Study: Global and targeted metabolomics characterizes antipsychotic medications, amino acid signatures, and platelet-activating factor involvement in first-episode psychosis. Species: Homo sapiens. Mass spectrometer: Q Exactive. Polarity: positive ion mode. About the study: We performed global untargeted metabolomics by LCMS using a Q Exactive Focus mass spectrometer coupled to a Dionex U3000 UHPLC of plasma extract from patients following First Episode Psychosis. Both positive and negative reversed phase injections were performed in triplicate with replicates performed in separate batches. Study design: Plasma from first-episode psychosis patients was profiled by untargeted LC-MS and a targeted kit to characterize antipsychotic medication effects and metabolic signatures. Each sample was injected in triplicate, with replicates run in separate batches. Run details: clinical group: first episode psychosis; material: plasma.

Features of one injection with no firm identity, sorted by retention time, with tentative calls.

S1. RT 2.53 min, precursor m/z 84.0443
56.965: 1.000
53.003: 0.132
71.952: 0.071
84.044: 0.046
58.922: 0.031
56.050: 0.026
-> Ion formula C4H6NO+; adduct and structure open. Possibly formed in the source. Some main peaks are unassigned, so the spectrum may be mixed.

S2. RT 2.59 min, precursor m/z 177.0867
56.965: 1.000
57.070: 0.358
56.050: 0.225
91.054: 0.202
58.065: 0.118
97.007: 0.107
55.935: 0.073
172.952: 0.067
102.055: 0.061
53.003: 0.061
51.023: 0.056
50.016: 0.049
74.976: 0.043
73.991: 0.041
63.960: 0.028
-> Best ion formula, uncertain: C6H13N2O4+. Some main peaks are unassigned, so the spectrum may be mixed.

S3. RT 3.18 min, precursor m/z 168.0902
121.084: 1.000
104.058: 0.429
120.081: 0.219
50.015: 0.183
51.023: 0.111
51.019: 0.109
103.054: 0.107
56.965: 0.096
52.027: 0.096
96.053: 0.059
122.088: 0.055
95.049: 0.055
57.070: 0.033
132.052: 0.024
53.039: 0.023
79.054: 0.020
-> Low-mass fragments fit 120.081 C8H10N+, 103.054 C8H7+. Commonly read as 120.081 (phenylalanine immonium), though other structures fit. No confident formula. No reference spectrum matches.

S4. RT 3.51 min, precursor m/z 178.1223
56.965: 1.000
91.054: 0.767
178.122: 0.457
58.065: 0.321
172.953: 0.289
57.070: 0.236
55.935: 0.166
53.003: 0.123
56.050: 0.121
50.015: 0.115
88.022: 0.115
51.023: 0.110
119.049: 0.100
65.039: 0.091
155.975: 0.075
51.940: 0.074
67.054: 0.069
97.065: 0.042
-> Ion formula C11H16NO+; adduct and structure open.
Annotated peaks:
- 50.015 = C4H2+•
- 51.023 = C4H3+
- 53.003 = C3HO+
- 56.050 = C3H6N+
- 57.070 = C4H9+
- 58.065 = C3H8N+
- 65.039 = C5H5+
- 67.054 = C5H7+
- 91.054 = C7H7+ loss of C4H9NO
- 97.065 = C6H9O+ loss of C5H7N
- 119.049 = C8H7O+ loss of C3H9N
- 178.122 = precursor
Ranked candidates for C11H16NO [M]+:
- trimethyl(phenacyl)azanium, C[N+](C)(C)CC(=O)c1ccccc1 0.30
- something else 0.70

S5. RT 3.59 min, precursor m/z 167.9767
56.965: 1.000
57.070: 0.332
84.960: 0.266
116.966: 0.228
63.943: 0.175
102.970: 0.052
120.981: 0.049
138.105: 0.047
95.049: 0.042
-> Likely inorganic or metal-containing ion.

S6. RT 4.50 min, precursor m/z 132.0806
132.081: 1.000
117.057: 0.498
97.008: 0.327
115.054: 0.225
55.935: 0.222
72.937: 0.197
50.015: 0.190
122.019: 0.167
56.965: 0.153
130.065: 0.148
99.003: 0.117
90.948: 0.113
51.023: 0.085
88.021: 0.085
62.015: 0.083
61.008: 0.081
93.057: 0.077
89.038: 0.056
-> Ion formula C9H10N+; adduct and structure open.

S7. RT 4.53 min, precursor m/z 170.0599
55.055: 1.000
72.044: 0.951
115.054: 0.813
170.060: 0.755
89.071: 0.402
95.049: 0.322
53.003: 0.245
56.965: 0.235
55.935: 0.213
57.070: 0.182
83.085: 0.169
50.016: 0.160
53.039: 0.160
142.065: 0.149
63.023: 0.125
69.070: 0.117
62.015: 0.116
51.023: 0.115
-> Ion formula C11H8NO+; adduct and structure open. Possibly formed in the source.

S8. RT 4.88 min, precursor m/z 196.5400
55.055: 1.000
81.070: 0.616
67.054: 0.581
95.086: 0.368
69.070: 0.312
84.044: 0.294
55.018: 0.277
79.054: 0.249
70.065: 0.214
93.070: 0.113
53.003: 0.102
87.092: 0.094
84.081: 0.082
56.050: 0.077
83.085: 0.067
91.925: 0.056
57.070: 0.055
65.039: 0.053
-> No confident formula. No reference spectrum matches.

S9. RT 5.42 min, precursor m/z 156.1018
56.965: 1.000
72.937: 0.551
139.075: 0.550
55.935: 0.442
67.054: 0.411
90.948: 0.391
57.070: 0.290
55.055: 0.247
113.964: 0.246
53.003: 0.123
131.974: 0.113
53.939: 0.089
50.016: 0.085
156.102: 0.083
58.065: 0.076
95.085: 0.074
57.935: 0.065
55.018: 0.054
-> Ion formula C8H14NO2+; adduct and structure open. A better scan would help confirm this. Some main peaks are unassigned, so the spectrum may be mixed.

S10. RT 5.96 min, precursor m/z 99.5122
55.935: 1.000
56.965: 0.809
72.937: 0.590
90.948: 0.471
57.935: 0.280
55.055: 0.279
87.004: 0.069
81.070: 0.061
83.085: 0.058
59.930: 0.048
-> No confident formula. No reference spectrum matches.

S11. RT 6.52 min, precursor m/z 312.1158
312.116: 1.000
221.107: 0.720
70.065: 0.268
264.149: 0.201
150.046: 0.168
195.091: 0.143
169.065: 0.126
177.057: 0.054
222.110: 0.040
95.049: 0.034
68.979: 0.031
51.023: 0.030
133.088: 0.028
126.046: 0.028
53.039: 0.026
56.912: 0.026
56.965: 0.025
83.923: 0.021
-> Likely 6-piperazin-1-ylbenzo[b][1,4]benzothiazepine 11-oxide, O=S1c2ccccc2N=C(N2CCNCC2)c2ccccc21 (C17H17N3OS, [M+H]+). Class: Benzothiazepines.
Annotated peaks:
- 51.023 = C4H3+
- 68.979 = C3HS+
- 70.065 = C4H8N+
- 95.049 = C6H7O+
- 169.065 = C12H9O+
- 195.091 = C13H11N2+
- 221.107 = C15H13N2+ loss of C2H5NOS
- 264.149 = C17H18N3+ loss of OS
- 312.116 = precursor
Ranked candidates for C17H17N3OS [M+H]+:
- 6-piperazin-1-ylbenzo[b][1,4]benzothiazepine 11-oxide, O=S1c2ccccc2N=C(N2CCNCC2)c2ccccc21 0.73
- something else 0.27

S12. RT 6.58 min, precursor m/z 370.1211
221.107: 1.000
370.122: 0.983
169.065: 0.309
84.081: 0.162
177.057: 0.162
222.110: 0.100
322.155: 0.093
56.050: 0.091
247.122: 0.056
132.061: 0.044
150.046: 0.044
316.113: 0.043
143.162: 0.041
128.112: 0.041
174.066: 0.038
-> Likely formula C19H19N3O3S ([M+H]+, ion C19H20N3O3S+).
Annotated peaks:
- 56.050 = C3H6N+
- 84.081 = C5H10N+
- 221.107 = C15H13N2+
- 247.122 = C17H15N2+
- 322.155 = C19H20N3O2+ loss of OS
- 370.122 = precursor

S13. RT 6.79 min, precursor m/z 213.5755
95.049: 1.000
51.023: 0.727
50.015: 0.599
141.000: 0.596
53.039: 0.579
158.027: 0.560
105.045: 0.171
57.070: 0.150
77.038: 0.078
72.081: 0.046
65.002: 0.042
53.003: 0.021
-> No confident formula. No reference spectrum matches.

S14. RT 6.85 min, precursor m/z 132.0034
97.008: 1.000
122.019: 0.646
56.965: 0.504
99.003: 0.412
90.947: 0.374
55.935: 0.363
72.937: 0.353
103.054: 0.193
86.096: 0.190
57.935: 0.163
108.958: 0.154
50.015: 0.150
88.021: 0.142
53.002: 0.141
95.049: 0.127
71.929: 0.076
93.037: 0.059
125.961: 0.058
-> No confident formula. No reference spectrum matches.

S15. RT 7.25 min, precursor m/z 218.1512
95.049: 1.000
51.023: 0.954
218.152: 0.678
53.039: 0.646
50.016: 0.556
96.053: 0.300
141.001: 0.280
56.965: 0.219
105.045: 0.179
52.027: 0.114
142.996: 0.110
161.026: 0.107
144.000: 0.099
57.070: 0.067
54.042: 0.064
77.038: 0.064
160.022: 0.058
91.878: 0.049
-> Best ion formula, uncertain: C12H21NNaO+. This ion alone may not settle the call.
Annotated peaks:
- 50.016 = C4H2+•
- 51.023 = C4H3+
- 53.039 = C4H5+
- 57.070 = C4H9+
- 77.038 = C6H5+
- 95.049 = C6H7O+
- 218.152 = precursor

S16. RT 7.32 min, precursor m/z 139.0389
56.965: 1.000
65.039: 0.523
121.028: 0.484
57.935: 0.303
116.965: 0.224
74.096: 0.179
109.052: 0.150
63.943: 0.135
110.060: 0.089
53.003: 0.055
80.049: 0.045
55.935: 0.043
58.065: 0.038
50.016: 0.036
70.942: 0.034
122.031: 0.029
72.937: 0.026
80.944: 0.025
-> Ion formula C7H7O3+; adduct and structure open. Some main peaks are unassigned, so the spectrum may be mixed.

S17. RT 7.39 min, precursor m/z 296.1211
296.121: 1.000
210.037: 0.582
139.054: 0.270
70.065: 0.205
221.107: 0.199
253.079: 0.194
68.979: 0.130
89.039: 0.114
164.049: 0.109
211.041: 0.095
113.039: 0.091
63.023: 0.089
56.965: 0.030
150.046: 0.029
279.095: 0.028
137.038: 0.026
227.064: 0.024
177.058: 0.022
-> Likely c1ccc2c(c1)N=C(N1CCNCC1)c1ccccc1S2 (C17H17N3S, [M+H]+). Class: Benzothiazepines.
Annotated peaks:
- 63.023 = C5H3+
- 68.979 = C3HS+
- 70.065 = C4H8N+
- 89.039 = C7H5+
- 113.039 = C9H5+
- 139.054 = C11H7+
- 210.037 = C13H8NS+ (piece *C1=Nc2ccccc2Sc2ccccc21)
- 221.107 = C15H13N2+ loss of C2H5NS
- 227.064 = C13H11N2S+ loss of C4H7N
- 253.079 = C15H13N2S+ loss of C2H5N
- 279.095 = C17H15N2S+ loss of NH3
- 296.121 = precursor
Ranked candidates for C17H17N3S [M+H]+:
- c1ccc2c(c1)N=C(N1CCNCC1)c1ccccc1S2 0.72
- something else 0.28

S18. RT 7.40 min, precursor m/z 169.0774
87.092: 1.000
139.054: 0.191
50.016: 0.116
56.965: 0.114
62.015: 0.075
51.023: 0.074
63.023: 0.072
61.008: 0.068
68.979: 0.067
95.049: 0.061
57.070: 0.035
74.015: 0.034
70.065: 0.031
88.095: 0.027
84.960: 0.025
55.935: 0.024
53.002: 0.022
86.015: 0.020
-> Low-mass fragments fit 63.023 C5H3+, 51.023 C4H3+. No confident formula. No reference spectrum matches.

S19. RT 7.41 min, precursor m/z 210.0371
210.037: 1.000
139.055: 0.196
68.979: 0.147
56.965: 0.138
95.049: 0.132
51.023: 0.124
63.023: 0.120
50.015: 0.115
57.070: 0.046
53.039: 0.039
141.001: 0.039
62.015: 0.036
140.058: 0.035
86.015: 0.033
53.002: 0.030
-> Low-mass fragments fit 53.039 C4H5+, 51.023 C4H3+. No confident formula. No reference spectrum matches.

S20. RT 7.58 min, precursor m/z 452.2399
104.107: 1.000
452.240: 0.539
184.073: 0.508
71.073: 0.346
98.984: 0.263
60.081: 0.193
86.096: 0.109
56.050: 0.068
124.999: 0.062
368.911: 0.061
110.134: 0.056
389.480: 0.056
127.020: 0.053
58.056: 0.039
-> Likely formula C20H38NO8P ([M+H]+, ion C20H39NO8P+). Class: Glycerophospholipids.
Annotated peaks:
- 56.050 = C3H6N+
- 60.081 = C3H10N+
- 86.096 = C5H12N+
- 98.984 = H4O4P+
- 104.107 = C5H14NO+
- 124.999 = C2H6O4P+
- 184.073 = C5H15NO4P+
- 452.240 = precursor

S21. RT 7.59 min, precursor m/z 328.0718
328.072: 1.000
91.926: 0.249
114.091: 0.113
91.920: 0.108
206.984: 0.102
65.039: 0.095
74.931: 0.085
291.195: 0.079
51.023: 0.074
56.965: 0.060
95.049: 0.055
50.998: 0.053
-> Ion formula C14H15N3NaO3S+; adduct and structure open. This ion alone may not settle the call.

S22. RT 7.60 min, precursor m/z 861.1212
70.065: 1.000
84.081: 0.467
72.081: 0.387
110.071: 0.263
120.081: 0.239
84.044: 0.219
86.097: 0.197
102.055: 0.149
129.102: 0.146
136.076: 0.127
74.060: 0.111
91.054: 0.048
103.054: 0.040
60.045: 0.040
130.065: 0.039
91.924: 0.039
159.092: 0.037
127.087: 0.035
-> Low-mass fragments fit 120.081 C8H10N+, 102.055 C4H8NO2+, 86.097 C5H12N+, 84.081 C5H10N+, 84.044 C4H6NO+, 74.060 C3H8NO+, 72.081 C4H10N+, 70.065 C4H8N+. Commonly read as 120.081 (phenylalanine immonium), 86.097 (leucine or isoleucine immonium), 84.081 (lysine or pipecolate immonium), though other structures fit. No confident formula. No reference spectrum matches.

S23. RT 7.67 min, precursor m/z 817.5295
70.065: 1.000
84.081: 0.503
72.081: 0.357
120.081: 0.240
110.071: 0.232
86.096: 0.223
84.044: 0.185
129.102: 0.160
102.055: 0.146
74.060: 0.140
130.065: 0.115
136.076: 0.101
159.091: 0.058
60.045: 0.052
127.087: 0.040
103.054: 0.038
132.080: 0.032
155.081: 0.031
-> Low-mass fragments fit 159.091 C10H11N2+, 136.076 C8H10NO+, 130.065 C9H8N+, 129.102 C6H13N2O+, 120.081 C8H10N+, 102.055 C4H8NO2+, 86.096 C5H12N+, 84.081 C5H10N+, 84.044 C4H6NO+, 74.060 C3H8NO+, 72.081 C4H10N+, 70.065 C4H8N+, 60.045 C2H6NO+. Commonly read as 120.081 (phenylalanine immonium), 86.096 (leucine or isoleucine immonium), 84.081 (lysine or pipecolate immonium), though other structures fit. No confident formula. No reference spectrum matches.

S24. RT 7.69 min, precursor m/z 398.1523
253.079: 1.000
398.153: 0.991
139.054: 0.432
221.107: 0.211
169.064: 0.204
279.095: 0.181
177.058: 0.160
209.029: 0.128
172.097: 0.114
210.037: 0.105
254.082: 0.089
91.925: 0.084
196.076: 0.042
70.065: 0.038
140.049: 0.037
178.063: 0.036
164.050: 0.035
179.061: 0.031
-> [M+H]+ of C21H23N3O3S; best candidate, uncertain: O=C(O)COCCN1CCN(C2=Nc3ccccc3Sc3ccccc32)CC1.
Annotated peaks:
- 172.097 = C8H14NO3+
- 177.058 = C7H13O3S+
- 209.029 = C13H7NS+•
- 210.037 = C13H8NS+
- 221.107 = C15H13N2+
- 253.079 = C15H13N2S+
- 279.095 = C17H15N2S+
- 398.153 = precursor
Ranked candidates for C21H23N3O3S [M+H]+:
- O=C(O)COCCN1CCN(C2=Nc3ccccc3Sc3ccccc32)CC1 0.56
- something else 0.44

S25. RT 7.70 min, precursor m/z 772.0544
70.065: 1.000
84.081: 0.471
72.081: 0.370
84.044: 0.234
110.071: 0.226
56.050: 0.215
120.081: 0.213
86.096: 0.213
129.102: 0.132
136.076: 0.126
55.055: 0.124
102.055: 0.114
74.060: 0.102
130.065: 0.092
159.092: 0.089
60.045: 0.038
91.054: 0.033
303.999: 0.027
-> Low-mass fragments fit 159.092 C10H11N2+, 136.076 C8H10NO+, 130.065 C9H8N+, 129.102 C6H13N2O+, 120.081 C8H10N+, 102.055 C4H8NO2+, 86.096 C5H12N+, 84.081 C5H10N+, 84.044 C4H6NO+, 74.060 C3H8NO+, 72.081 C4H10N+, 70.065 C4H8N+, 56.050 C3H6N+, 55.055 C4H7+. Commonly read as 120.081 (phenylalanine immonium), 86.096 (leucine or isoleucine immonium), 84.081 (lysine or pipecolate immonium), though other structures fit. No confident formula. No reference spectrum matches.
